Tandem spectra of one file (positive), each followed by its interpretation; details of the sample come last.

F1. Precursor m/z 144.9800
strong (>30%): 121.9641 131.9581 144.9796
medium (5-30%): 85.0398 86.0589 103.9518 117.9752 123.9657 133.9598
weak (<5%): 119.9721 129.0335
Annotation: Reads as inorganic or metal-containing ion. Confidence 0.80. It comes off at 12.8 min.

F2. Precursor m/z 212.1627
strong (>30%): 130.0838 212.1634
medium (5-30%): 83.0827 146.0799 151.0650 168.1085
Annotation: Ion formula C12H22NO2+; adduct and structure open. This scan alone may not settle the call. It comes off at 12.8 min.

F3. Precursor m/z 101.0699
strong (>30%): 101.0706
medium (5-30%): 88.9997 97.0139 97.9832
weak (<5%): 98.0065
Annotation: Best ion formula, uncertain: C4H9N2O+. This scan alone may not settle the call. It comes off at 12.5 min.

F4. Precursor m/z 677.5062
strong (>30%): 677.5067 [precursor]
medium (5-30%): 435.2786 [C22H40N2NaO5+] 590.4776 675.4928
weak (<5%): 82.9430 128.0317 [C3H7NNaO3+] 206.1317 211.2004 242.1538 276.1855 324.2816 348.2497 408.2447 421.0129 436.2708 [C22H39NNaO6+] 453.4331 [C29H57O3+] 461.2583 499.3199 534.5175 535.5131 535.5479 552.4707 [C35H63NNaO2+] 591.5020 592.4869 615.5201 633.5177 [C36H70N2NaO5+] 659.4831 674.5347
Annotation: Ion C37H70N2NaO7+, likely [M+Na]+ of C37H70N2O7; structure open. This ion alone may not settle the call. Confidence 0.81. It comes off at 13.1 min.

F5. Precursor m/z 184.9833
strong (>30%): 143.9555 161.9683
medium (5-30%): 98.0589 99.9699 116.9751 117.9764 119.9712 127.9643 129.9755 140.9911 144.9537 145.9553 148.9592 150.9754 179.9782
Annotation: Reads as inorganic or metal-containing ion. Confidence 0.80. It comes off at 13.1 min.

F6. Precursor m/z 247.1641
strong (>30%): 80.9473 124.0863 [C6H10N3+] 247.1651 [precursor]
medium (5-30%): 126.0457 137.9849 162.0413 163.1098 165.9570 189.1074 190.9792 199.9822 204.9729 206.1320 230.8884 240.8737
weak (<5%): 107.9607 148.0868 [C8H10N3+] 162.9055 213.8719
Annotation: Best ion formula, uncertain: C12H19N6+. This scan alone may not settle the call. Confidence 0.89. It comes off at 12.6 min.

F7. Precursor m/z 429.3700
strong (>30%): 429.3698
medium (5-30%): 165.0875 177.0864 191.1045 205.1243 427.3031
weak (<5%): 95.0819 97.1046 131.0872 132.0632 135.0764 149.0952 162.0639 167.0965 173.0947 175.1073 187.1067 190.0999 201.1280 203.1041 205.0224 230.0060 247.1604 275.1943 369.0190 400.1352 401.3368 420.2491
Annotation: Best ion formula, uncertain: C29H49O2+. It comes off at 12.8 min.

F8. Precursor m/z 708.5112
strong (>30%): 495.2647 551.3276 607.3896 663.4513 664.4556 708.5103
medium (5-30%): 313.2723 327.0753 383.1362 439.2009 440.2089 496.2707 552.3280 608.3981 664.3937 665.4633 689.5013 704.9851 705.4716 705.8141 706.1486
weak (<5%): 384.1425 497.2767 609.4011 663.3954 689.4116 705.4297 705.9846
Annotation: Losses from the precursor: C2H7N to 663.4513. Formula candidates: C46H66N3O3+ (score 0.36, explains 75%). It comes off at 12.9 min.

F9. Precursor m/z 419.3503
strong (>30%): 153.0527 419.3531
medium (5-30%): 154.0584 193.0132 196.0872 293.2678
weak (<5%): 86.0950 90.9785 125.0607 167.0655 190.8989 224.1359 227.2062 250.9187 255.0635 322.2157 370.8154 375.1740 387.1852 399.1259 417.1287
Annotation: Best ion formula, uncertain: C27H47O3+. This scan alone may not settle the call. Much of the strong signal is not assigned to this ion. It comes off at 12.5 min.

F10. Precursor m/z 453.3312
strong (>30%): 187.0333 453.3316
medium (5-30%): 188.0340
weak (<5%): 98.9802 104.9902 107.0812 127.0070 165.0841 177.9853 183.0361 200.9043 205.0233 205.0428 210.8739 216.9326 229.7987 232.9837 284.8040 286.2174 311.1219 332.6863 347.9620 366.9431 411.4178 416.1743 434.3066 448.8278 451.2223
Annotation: Best ion formula, uncertain: C30H45O3+. This scan alone may not settle the call. It comes off at 12.9 min.

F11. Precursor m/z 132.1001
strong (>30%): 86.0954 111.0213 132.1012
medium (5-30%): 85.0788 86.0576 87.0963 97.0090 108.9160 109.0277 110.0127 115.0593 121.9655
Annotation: Ion C6H14NO2+, likely [M+H]+ of C6H13NO2; structure open. It comes off at 12.6 min.

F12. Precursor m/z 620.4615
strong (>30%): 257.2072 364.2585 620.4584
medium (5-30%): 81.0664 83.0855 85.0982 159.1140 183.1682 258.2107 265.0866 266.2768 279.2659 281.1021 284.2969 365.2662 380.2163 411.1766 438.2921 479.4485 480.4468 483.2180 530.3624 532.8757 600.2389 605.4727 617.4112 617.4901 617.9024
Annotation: Best ion formula, uncertain: C33H67NO7P+. It comes off at 12.3 min.

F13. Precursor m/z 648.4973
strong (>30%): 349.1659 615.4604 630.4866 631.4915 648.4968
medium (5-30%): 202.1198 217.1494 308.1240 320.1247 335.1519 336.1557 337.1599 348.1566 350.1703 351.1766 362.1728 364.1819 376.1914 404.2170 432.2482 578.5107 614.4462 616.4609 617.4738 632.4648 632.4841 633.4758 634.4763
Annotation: Losses from the precursor: H2O to 630.4866. Formula candidates: C37H66N3O6+ (score 0.11, explains 85%). It comes off at 13.1 min.

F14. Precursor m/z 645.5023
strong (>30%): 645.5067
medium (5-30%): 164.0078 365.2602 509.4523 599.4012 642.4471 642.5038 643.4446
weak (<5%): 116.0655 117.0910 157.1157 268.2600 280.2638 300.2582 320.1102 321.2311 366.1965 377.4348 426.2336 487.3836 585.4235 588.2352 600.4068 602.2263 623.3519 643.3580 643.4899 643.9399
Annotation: Best ion formula, uncertain: C40H69O6+. This scan alone may not settle the call. It comes off at 12.3 min.

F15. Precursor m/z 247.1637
strong (>30%): 124.0859 [C6H10N3+]
medium (5-30%): 125.0868 224.9732 240.8741 247.1614
Annotation: Best ion formula, uncertain: C12H19N6+. This scan alone may not settle the call. Confidence 0.85. It comes off at 12.2 min.

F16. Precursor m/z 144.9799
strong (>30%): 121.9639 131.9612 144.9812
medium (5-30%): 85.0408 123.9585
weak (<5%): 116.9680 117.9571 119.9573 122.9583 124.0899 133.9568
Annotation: Reads as inorganic or metal-containing ion. Confidence 0.80. It comes off at 12.2 min.

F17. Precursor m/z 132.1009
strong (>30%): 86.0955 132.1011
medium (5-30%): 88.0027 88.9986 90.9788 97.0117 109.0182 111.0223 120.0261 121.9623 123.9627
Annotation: Ion formula C6H14NO2+; adduct and structure open. This scan alone may not settle the call. It comes off at 13.1 min.

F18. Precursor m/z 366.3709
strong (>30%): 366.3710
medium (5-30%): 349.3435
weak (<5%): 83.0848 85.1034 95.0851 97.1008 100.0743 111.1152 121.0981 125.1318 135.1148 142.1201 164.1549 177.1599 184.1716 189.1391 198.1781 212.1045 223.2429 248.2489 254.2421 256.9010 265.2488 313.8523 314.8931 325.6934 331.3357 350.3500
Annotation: A weak lead: FA 24:1 amide, C24H47NO, [M+H]+. It comes off at 12.4 min.

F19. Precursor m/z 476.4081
strong (>30%): 431.3493 [C28H47O3+] 432.3554
medium (5-30%): 80.9542 161.0945 [C11H13O+] 165.0477 167.0676 193.0838 [C11H13O3+] 207.1003 [C12H15O3+] 433.3525
weak (<5%): 81.0612 83.0198 102.0890 151.0738 [C9H11O2+] 156.9204 164.9484 166.0896 177.0500 179.0672 202.0890 217.1069 221.1123 263.0018 268.8919 277.1744 331.2118 339.8387 358.9391 473.3505
Annotation: Best ion formula, uncertain: C30H54NO3+. This scan alone may not settle the call. Confidence 0.77. It comes off at 12.9 min.

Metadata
Source: Mus musculus
Acquired on: maXis
Preparation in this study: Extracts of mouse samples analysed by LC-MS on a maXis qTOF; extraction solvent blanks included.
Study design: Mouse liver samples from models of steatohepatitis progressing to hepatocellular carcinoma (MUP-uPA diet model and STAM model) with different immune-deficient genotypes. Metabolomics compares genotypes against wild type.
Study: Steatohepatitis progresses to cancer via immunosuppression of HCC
